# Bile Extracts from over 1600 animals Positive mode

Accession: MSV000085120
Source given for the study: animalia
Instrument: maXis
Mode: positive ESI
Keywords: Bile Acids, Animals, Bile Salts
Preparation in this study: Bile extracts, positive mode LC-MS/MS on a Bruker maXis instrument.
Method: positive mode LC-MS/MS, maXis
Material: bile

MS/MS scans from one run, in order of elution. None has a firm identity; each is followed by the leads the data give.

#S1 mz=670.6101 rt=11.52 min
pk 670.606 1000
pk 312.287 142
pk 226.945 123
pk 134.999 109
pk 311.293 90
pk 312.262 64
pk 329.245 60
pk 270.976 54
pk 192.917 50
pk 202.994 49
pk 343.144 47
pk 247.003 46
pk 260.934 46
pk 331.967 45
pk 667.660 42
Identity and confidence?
Best ion formula, uncertain: C44H80NO3+. This scan alone may not settle the call.

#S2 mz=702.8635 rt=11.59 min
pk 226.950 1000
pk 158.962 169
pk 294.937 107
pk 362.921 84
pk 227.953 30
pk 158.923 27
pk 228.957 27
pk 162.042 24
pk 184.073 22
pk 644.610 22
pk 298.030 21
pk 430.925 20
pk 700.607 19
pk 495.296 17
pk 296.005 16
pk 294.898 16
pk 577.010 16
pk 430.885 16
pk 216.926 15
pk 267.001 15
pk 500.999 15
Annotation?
Likely salt cluster ion: C7H14O21P2Na9+. This scan alone may not settle the call.

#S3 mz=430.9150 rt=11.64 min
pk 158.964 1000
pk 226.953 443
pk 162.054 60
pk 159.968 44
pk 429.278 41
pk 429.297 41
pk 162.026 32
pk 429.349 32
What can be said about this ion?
Reads as inorganic or metal-containing ion.

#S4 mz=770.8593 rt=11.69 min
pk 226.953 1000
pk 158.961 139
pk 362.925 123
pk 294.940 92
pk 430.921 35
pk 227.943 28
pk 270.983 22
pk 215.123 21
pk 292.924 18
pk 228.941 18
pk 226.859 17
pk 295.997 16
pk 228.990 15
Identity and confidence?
Likely salt cluster ion: C11H7O18F6Na10+.

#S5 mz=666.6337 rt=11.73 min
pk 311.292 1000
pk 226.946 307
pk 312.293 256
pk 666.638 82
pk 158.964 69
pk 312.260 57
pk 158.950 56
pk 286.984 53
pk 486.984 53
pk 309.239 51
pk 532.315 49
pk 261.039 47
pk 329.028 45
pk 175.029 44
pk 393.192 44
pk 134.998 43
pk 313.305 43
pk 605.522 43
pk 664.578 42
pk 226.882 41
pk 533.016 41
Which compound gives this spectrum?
Best ion formula, uncertain: C42H84NO4+. This scan alone may not settle the call.
Peak assignments: 309.239 C19H33O3+; 311.292 C20H39O2+; 313.305 C20H41O2+; 666.638 C42H84NO4+ precursor

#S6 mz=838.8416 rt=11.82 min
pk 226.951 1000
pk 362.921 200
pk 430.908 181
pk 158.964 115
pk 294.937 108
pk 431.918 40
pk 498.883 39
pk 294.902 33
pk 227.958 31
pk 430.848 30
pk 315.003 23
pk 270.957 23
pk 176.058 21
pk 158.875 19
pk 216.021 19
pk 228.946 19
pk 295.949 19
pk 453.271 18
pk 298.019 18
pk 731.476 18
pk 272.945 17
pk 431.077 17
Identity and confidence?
Likely salt cluster ion: C12H8O20F6Na11+.

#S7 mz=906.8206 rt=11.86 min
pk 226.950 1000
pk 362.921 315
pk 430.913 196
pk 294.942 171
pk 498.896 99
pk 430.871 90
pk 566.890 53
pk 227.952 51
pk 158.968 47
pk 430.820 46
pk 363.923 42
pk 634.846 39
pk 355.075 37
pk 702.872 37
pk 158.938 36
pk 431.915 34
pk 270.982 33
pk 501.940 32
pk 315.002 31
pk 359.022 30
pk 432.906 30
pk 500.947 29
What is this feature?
Likely salt cluster ion: C13H13O26Na14+.

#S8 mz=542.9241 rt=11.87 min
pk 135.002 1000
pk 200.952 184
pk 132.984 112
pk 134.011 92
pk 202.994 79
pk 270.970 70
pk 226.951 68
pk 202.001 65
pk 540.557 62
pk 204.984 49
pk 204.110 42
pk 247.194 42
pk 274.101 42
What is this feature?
Reads as inorganic or metal-containing ion. This scan alone may not settle the call.

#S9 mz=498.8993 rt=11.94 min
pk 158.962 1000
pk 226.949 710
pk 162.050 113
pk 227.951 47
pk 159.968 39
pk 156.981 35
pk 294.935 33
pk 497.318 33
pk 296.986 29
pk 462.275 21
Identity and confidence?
Reads as inorganic or metal-containing ion.

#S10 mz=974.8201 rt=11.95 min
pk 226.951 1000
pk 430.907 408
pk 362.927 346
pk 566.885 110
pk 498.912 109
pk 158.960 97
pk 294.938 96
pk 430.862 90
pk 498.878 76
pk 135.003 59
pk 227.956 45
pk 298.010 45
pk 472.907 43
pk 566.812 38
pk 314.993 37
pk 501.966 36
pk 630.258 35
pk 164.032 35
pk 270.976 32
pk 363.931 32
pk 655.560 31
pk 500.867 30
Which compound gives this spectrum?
Likely salt cluster ion: C14H14O28Na15+.

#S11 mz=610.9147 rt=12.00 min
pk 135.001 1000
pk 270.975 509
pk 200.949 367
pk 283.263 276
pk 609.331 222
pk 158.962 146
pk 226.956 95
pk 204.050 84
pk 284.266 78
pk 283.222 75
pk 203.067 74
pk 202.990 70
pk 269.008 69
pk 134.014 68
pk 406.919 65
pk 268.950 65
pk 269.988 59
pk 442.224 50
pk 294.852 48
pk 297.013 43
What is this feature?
Reads as inorganic or metal-containing ion. This scan alone may not settle the call.

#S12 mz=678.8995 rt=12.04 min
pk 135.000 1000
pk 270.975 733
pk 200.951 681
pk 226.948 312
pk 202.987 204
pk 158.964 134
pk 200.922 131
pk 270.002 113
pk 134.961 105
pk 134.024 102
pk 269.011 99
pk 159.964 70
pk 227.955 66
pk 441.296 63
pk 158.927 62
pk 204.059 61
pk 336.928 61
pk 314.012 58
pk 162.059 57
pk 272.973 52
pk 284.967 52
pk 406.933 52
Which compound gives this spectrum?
Reads as inorganic or metal-containing ion.

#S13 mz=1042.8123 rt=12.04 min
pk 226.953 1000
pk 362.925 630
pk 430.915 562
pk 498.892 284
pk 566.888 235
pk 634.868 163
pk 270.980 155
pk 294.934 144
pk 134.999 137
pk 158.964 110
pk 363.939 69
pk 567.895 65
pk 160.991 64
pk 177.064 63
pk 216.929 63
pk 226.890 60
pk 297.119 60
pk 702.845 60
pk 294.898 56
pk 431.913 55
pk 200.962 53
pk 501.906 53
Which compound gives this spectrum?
Likely salt cluster ion: C15H13O28F3Na15+.

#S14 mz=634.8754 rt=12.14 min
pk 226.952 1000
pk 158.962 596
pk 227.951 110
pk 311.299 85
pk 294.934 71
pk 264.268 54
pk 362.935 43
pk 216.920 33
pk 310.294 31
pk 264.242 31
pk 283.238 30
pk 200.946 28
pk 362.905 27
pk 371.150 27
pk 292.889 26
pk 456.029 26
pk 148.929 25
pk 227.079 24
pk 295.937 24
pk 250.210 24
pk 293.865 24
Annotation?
Reads as inorganic or metal-containing ion.

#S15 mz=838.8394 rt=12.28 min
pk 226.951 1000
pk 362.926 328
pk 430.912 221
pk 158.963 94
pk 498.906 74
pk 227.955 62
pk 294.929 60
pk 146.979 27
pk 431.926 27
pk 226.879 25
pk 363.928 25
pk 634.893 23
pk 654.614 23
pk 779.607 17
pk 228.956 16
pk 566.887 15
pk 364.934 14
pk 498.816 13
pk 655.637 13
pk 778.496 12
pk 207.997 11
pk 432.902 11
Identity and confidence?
Likely salt cluster ion: C12H8O20F6Na11+.

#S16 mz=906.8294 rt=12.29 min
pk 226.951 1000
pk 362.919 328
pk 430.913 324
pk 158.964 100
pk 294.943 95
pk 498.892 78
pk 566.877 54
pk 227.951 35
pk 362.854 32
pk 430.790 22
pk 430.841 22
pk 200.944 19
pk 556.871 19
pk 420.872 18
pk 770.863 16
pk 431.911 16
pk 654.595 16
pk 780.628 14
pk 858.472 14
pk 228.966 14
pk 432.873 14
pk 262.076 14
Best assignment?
Likely salt cluster ion: C13H13O26Na14+.

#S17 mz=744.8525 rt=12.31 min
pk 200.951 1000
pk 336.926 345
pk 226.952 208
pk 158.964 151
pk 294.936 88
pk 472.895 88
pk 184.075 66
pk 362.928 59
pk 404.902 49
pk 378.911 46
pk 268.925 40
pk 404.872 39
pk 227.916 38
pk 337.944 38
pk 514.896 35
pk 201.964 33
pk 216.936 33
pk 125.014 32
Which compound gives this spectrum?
Likely salt cluster ion: C8H13O22PNa11+.

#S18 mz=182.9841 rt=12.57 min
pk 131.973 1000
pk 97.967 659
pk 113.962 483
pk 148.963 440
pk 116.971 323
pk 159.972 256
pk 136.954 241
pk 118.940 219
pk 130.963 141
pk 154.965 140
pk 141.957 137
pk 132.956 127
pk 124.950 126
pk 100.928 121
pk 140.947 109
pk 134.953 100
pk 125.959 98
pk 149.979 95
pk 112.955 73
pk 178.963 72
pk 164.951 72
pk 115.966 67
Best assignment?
Reads as inorganic or metal-containing ion.
